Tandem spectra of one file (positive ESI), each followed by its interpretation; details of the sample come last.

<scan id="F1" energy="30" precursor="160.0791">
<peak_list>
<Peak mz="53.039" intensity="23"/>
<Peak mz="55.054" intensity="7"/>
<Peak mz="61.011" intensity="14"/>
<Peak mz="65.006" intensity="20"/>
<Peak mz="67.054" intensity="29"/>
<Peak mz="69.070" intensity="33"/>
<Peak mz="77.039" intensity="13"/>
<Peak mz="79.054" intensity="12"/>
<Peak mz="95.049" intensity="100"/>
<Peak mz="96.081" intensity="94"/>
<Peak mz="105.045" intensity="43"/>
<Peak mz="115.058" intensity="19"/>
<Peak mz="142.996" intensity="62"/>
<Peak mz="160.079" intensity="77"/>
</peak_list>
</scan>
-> [M+H]+ of C7H13NOS; best candidate, uncertain: 6-methylsulfinylhexanenitrile, C[S+]([O-])CCCCCC#N. (p = 0.52). Elutes at 14.2 min.
Candidates for C7H13NOS [M+H]+, with the chance of each: 6-methylsulfinylhexanenitrile, C[S+]([O-])CCCCCC#N: 52% | 6-(methylthio)hexanenitrile oxide, CSCCCCCC#[N+][O-]: 7% | something else: 41%
Peaks: 53.039 C4H5+ | 55.054 C4H7+ | 61.011 C2H5S+ (loss of C5H9NO) | 65.006 CH5OS+ (loss of C6H9N) | 67.054 C5H7+ (loss of C2H7NOS) | 69.070 C5H9+ (loss of C2H5NOS) | 77.039 C6H5+ (loss of CH9NOS) | 79.054 C6H7+ (loss of CH7NOS) | 95.049 C6H7O+ (loss of CH7NS) | 96.081 C6H10N+ (loss of CH4OS) | 115.058 C6H11S+ (loss of CH3NO) | 160.079 precursor

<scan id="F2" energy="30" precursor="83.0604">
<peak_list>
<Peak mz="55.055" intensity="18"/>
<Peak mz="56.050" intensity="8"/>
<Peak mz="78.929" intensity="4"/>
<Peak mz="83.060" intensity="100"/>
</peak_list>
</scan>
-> Ion C4H7N2+, likely [M+H]+ of C4H6N2; structure open. Elutes at 14.2 min.

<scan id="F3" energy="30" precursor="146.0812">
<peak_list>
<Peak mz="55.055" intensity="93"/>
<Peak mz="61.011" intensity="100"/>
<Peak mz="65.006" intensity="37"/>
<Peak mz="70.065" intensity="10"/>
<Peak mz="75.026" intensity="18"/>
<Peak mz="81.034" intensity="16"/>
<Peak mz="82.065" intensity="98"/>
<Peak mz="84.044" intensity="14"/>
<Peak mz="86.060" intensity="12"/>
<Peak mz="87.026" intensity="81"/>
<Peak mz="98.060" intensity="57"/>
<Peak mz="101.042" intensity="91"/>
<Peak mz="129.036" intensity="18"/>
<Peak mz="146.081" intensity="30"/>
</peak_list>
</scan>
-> Ion formula C6H12NO3+; adduct and structure open. The spectrum may be mixed. Elutes at 14.2 min.

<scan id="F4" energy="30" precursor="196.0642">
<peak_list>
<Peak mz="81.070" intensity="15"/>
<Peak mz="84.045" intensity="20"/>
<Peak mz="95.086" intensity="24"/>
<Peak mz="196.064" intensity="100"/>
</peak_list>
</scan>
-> Ion formula probably C6H14NO4S+. This scan alone may not settle the call. (p = 0.87) The spectrum may be mixed. Elutes at 14.2 min.
Peaks: 81.070 C6H9+ | 84.045 C4H6NO+ | 196.064 precursor

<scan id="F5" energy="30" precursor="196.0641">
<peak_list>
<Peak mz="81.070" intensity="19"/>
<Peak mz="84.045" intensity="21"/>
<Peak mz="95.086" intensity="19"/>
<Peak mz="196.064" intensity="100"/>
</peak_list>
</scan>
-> Likely MES, O=S(=O)(O)CCN1CCOCC1 (C6H13NO4S, [M+H]+). This scan alone may not settle the call. (p = 0.88) The spectrum may be mixed. Elutes at 14.2 min.
Candidates for C6H13NO4S [M+H]+, with the chance of each: MES, O=S(=O)(O)CCN1CCOCC1: 88% | something else: 12%
Peaks: 81.070 C6H9+ | 84.045 C4H6NO+ | 196.064 precursor

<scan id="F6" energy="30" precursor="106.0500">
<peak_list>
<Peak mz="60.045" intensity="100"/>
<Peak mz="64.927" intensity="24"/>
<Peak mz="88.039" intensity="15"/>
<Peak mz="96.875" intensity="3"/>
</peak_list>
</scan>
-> [M+H]+ of C3H7NO3; best candidate, uncertain: SERINE, NC(CO)C(=O)O. Likely class: Carboxylic acids and derivatives. (p = 0.62). Elutes at 14.3 min.
Candidates for C3H7NO3 [M+H]+, with the chance of each: SERINE, NC(CO)C(=O)O: 62% | something else: 38%
Peaks: 60.045 C2H6NO+ (loss of CH2O2) | 88.039 C3H6NO2+ (loss of H2O)

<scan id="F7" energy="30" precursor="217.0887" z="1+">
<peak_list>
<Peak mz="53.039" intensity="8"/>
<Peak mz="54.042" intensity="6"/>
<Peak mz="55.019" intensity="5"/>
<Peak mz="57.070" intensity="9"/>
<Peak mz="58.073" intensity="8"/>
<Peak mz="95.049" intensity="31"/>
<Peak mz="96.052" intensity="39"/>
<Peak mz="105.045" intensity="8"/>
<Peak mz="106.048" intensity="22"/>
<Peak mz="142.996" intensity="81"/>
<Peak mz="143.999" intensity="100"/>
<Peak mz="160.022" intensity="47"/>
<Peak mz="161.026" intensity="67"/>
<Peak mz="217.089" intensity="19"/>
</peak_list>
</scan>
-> Likely magnesium adduct ion: MgC4H16N3O4Na+. (p = 0.55). Elutes at 14.3 min.

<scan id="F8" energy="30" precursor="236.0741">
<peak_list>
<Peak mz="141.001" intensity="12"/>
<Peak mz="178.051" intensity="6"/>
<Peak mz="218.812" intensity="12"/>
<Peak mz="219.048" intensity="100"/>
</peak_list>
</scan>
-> Tentatively Diphenylsulfone, O=S(=O)(c1ccccc1)c1ccccc1 or a related isomer (C12H10O2S, [M+NH4]+). (p = 0.64). Elutes at 14.2 min.
Candidates for C12H10O2S [M+NH4]+, with the chance of each: Diphenylsulfone, O=S(=O)(c1ccccc1)c1ccccc1: 32% | something else: 68%
Peaks: 141.001 C6H5O2S+ (loss of C6H9N) | 219.048 C12H11O2S+ (loss of NH3)

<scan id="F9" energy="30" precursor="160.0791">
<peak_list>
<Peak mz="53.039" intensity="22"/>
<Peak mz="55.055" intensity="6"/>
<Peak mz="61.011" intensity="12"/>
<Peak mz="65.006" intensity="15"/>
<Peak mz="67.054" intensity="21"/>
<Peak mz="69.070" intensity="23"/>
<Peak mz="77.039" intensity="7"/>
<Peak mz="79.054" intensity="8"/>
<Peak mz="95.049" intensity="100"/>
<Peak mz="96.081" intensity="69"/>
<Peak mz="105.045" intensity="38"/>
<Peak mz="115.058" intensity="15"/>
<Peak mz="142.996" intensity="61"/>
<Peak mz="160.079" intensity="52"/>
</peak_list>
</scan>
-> [M+H]+ of C7H13NOS; best candidate, uncertain: 6-methylsulfinylhexanenitrile, C[S+]([O-])CCCCCC#N. (p = 0.52). Elutes at 14.3 min.
Candidates for C7H13NOS [M+H]+, with the chance of each: 6-methylsulfinylhexanenitrile, C[S+]([O-])CCCCCC#N: 52% | 6-(methylthio)hexanenitrile oxide, CSCCCCCC#[N+][O-]: 7% | something else: 41%
Peaks: 53.039 C4H5+ | 55.055 C4H7+ | 61.011 C2H5S+ (loss of C5H9NO) | 65.006 CH5OS+ (loss of C6H9N) | 67.054 C5H7+ (loss of C2H7NOS) | 69.070 C5H9+ (loss of C2H5NOS) | 77.039 C6H5+ (loss of CH9NOS) | 79.054 C6H7+ (loss of CH7NOS) | 95.049 C6H7O+ (loss of CH7NS) | 96.081 C6H10N+ (loss of CH4OS) | 115.058 C6H11S+ (loss of CH3NO) | 160.079 precursor

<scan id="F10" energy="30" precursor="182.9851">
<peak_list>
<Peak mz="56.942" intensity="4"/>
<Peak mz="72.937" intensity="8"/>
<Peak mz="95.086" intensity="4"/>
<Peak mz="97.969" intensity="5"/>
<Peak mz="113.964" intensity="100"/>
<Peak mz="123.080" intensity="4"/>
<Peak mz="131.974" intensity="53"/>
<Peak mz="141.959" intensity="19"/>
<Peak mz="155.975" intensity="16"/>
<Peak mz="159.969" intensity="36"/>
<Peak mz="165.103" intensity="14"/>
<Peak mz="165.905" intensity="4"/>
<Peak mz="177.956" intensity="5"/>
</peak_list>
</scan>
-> Likely inorganic or metal-containing ion. (p = 0.80). Elutes at 14.2 min.

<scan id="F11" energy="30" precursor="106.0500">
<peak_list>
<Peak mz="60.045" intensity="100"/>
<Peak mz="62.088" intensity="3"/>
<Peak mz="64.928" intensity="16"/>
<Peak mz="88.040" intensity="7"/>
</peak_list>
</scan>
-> [M+H]+ of C3H7NO3; best candidate, uncertain: SERINE, NC(CO)C(=O)O. Likely class: Carboxylic acids and derivatives. (p = 0.62). Elutes at 14.1 min.
Candidates for C3H7NO3 [M+H]+, with the chance of each: SERINE, NC(CO)C(=O)O: 62% | something else: 38%
Peaks: 60.045 C2H6NO+ (loss of CH2O2) | 88.040 C3H6NO2+ (loss of H2O)

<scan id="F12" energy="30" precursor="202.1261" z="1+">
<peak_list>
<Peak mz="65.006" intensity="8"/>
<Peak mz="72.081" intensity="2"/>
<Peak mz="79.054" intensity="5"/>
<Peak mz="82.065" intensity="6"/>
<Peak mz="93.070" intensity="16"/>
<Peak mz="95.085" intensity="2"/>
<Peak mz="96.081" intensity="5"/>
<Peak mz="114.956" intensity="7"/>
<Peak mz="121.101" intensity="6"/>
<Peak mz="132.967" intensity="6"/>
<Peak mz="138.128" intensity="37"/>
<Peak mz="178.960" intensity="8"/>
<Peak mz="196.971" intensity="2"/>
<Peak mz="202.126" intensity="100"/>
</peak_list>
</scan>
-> Likely 9-methanesulfinylnonanenitrile, C[S+]([O-])CCCCCCCCC#N (C10H19NOS, [M+H]+). Likely class: Sulfoxides. (p = 0.78). Elutes at 14.2 min.
Candidates for C10H19NOS [M+H]+, with the chance of each: 9-methanesulfinylnonanenitrile, C[S+]([O-])CCCCCCCCC#N: 78% | something else: 22%
Peaks: 65.006 CH5OS+ | 72.081 C4H10N+ | 79.054 C6H7+ | 82.065 C5H8N+ | 93.070 C7H9+ | 95.085 C7H11+ | 96.081 C6H10N+ | 121.101 C9H13+ (loss of CH7NOS) | 138.128 C9H16N+ (loss of CH4OS) | 202.126 precursor

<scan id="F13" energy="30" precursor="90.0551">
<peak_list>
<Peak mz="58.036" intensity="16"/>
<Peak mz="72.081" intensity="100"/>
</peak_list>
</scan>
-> Ion formula C3H8NO2+; adduct and structure open. This scan alone may not settle the call. Much of the strong signal is not assigned to this ion. Elutes at 14.3 min.

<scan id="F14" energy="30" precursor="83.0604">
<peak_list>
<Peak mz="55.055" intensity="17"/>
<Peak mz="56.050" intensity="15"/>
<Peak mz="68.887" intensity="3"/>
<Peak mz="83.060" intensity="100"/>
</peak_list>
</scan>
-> Ion C4H7N2+, likely [M+H]+ of C4H6N2; structure open. Elutes at 14.2 min.

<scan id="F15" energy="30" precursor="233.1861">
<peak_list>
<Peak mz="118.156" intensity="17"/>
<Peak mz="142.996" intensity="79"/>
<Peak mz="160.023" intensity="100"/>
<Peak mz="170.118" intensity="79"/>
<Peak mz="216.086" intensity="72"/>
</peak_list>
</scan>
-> Ion formula probably C11H25N2O3+. Much of the strong signal is not assigned to this ion. The spectrum may be mixed. Elutes at 14.2 min.

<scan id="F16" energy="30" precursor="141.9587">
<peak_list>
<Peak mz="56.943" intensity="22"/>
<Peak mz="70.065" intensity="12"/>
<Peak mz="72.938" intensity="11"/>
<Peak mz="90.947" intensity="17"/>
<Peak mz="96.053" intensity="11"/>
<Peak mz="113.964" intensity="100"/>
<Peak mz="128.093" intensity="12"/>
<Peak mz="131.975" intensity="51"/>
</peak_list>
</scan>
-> Likely inorganic or metal-containing ion. (p = 0.80) The spectrum may be mixed. Elutes at 14.2 min.

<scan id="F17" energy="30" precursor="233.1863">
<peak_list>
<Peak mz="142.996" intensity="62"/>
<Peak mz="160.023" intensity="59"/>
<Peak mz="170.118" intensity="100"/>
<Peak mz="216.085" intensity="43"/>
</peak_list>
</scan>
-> Ion formula probably C11H25N2O3+. Much of the strong signal is not assigned to this ion. The spectrum may be mixed. Elutes at 14.2 min.

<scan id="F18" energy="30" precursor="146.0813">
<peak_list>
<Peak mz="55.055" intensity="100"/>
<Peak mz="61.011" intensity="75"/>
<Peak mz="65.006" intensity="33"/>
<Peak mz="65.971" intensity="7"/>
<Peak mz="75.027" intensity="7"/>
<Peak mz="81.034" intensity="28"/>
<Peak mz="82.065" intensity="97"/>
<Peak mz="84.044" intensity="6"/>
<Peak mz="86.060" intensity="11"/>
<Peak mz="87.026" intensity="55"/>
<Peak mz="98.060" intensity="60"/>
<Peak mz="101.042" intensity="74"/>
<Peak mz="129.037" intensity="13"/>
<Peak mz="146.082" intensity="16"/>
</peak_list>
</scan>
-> Tentatively N-Isobutyrylglycine, CC(C)C(=O)NCC(=O)O or a related isomer (C6H11NO3, [M+H]+). (p = 0.66) The spectrum may be mixed. Elutes at 14.2 min.
Candidates for C6H11NO3 [M+H]+, with the chance of each: N-Isobutyrylglycine, CC(C)C(=O)NCC(=O)O: 27% | O=C(O)C1CCC(O)CN1: 4% | something else: 69%
Peaks: 55.055 C4H7+ (loss of C2H5NO3) | 81.034 C5H5O+ (loss of CH7NO2) | 82.065 C5H8N+ (loss of CH2O2 + H2O) | 84.044 C4H6NO+ (loss of C2H6O2) | 86.060 C4H8NO+ (loss of C2H4O2) | 98.060 C5H8NO+ (loss of CH4O2) | 146.082 precursor

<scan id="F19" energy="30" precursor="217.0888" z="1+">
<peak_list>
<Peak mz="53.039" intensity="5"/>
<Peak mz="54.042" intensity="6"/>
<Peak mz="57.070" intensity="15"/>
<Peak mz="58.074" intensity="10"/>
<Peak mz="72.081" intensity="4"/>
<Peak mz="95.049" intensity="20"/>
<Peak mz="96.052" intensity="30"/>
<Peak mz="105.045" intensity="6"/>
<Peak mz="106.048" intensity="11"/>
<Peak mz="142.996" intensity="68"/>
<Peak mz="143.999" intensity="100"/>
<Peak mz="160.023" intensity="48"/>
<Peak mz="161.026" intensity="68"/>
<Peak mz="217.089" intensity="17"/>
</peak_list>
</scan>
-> Likely magnesium adduct ion: MgC4H16N3O4Na+. (p = 0.55). Elutes at 14.2 min.

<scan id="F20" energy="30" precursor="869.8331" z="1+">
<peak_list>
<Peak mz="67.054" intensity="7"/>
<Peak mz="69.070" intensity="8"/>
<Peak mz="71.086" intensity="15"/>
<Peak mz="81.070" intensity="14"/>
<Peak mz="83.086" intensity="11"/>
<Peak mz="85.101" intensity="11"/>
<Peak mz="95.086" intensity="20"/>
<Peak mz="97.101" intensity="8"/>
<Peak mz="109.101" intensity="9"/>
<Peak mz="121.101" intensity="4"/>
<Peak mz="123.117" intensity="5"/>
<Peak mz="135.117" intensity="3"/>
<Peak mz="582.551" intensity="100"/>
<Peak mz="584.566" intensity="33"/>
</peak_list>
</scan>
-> Small ions: 109.101 C8H13+, 97.101 C7H13+, 95.086 C7H11+, 85.101 C6H13+, 83.086 C6H11+, 81.070 C6H9+, 71.086 C5H11+, 69.070 C5H9+, 67.054 C5H7+. No confident formula. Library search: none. Elutes at 14.2 min.

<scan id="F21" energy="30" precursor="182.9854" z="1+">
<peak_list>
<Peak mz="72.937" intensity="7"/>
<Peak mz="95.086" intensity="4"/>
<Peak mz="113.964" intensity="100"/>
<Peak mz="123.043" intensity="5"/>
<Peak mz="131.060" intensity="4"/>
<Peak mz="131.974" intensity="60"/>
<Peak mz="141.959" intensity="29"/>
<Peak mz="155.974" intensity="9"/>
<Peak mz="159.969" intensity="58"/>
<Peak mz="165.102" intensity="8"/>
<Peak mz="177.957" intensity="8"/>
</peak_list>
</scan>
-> Likely inorganic or metal-containing ion. (p = 0.80). Elutes at 14.2 min.

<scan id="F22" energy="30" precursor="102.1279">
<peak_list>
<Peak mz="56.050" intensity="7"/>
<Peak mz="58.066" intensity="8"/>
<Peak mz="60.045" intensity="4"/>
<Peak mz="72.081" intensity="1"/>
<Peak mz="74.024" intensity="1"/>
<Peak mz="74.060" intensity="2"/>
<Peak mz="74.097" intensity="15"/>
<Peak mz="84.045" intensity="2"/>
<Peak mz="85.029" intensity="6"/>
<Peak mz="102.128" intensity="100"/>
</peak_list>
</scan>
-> [M+H]+ of C6H15N; best candidate, uncertain: Triethylamine, CCN(CC)CC. Likely class: Organonitrogen compounds. (p = 0.69). Elutes at 14.2 min.
Candidates for C6H15N [M+H]+, with the chance of each: Triethylamine, CCN(CC)CC: 69% | hexylamine, CCCCCCN: 5% | something else: 26%
Peaks: 58.066 C3H8N+ (loss of C3H8) | 72.081 C4H10N+ (loss of C2H6) | 74.097 C4H12N+ (loss of C2H4) | 102.128 precursor

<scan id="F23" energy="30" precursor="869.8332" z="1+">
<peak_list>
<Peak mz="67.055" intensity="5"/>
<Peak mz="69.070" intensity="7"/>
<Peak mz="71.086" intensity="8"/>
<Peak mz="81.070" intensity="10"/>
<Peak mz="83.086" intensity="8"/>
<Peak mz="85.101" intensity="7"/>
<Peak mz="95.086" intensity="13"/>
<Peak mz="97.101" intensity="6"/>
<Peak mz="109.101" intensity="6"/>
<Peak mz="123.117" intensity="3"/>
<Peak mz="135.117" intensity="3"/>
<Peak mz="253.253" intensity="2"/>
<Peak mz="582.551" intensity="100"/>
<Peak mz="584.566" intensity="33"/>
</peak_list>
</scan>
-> Small ions: 109.101 C8H13+, 97.101 C7H13+, 95.086 C7H11+, 85.101 C6H13+, 83.086 C6H11+, 81.070 C6H9+, 71.086 C5H11+, 69.070 C5H9+, 67.055 C5H7+. No confident formula. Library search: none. Elutes at 14.3 min.

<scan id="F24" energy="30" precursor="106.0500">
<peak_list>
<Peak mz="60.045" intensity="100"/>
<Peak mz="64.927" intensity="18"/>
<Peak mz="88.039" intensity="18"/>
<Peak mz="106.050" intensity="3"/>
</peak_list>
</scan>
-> [M+H]+ of C3H7NO3; best candidate, uncertain: SERINE, NC(CO)C(=O)O. Likely class: Carboxylic acids and derivatives. (p = 0.62). Elutes at 14.2 min.
Candidates for C3H7NO3 [M+H]+, with the chance of each: SERINE, NC(CO)C(=O)O: 62% | something else: 38%
Peaks: 60.045 C2H6NO+ (loss of CH2O2) | 88.039 C3H6NO2+ (loss of H2O) | 106.050 precursor

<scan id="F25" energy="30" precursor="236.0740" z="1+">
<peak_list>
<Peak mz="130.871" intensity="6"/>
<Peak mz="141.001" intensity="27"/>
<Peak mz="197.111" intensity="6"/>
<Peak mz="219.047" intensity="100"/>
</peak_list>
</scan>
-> Ion formula C12H14NO2S+; adduct and structure open. This scan alone may not settle the call. (p = 0.98). Elutes at 14.2 min.
Peaks: 141.001 C6H5O2S+ (loss of C6H9N) | 219.047 C12H11O2S+ (loss of NH3)

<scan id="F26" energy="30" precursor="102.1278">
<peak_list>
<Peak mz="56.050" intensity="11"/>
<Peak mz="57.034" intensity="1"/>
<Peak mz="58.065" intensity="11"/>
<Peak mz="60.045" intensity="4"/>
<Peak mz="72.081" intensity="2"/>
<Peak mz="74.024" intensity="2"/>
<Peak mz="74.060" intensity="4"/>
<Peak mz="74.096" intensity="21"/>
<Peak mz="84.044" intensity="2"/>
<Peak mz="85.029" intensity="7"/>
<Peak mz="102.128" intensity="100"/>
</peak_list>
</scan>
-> [M+H]+ of C6H15N; best candidate, uncertain: Triethylamine, CCN(CC)CC. Likely class: Organonitrogen compounds. (p = 0.69). Elutes at 14.2 min.
Candidates for C6H15N [M+H]+, with the chance of each: Triethylamine, CCN(CC)CC: 69% | hexylamine, CCCCCCN: 5% | something else: 26%
Peaks: 58.065 C3H8N+ (loss of C3H8) | 72.081 C4H10N+ (loss of C2H6) | 74.096 C4H12N+ (loss of C2H4) | 102.128 precursor

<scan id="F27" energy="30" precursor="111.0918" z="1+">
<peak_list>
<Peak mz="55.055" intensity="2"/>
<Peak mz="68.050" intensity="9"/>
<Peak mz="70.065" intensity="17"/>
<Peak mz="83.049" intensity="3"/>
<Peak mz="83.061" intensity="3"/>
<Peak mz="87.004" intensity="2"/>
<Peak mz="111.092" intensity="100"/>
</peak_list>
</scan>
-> Ion formula C6H11N2+; adduct and structure open. This scan alone may not settle the call. (p = 0.98). Elutes at 14.2 min.
Peaks: 55.055 C4H7+ (loss of C2H4N2) | 68.050 C4H6N+ (loss of C2H5N) | 70.065 C4H8N+ (loss of C2H3N) | 83.061 C4H7N2+ (loss of C2H4) | 111.092 precursor

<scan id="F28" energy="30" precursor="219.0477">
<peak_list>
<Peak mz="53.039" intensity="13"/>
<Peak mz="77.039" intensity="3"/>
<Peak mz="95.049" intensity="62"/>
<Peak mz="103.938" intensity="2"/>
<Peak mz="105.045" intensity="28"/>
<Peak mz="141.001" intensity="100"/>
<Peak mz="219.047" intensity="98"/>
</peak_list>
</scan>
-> Likely Diphenylsulfone, O=S(=O)(c1ccccc1)c1ccccc1 (C12H10O2S, [M+H]+). Likely class: Benzene and substituted derivatives. (p = 0.90). Elutes at 14.2 min.
Candidates for C12H10O2S [M+H]+, with the chance of each: Diphenylsulfone, O=S(=O)(c1ccccc1)c1ccccc1: 90% | something else: 10%
Peaks: 53.039 C4H5+ | 95.049 C6H7O+ | 141.001 C6H5O2S+ (loss of C6H6) | 219.047 precursor

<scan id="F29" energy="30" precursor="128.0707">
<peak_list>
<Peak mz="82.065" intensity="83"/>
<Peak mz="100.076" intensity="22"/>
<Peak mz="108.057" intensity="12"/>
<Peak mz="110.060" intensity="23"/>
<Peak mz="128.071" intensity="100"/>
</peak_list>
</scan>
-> Ion C6H10NO2+, likely [M+H]+ of C6H9NO2; structure open. (p = 0.83). Elutes at 14.2 min.
Peaks: 82.065 C5H8N+ (loss of CH2O2) | 100.076 C5H10NO+ (loss of CO) | 110.060 C6H8NO+ (loss of H2O) | 128.071 precursor

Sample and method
Source: Arabidopsis thaliana
Instrument: Thermo Q Exactive HF hybrid Orbitrap
Material: plant tissue
Method: HILIC amide, positive mode
Project: Arabidopsis Nit1 knockout metabolomics
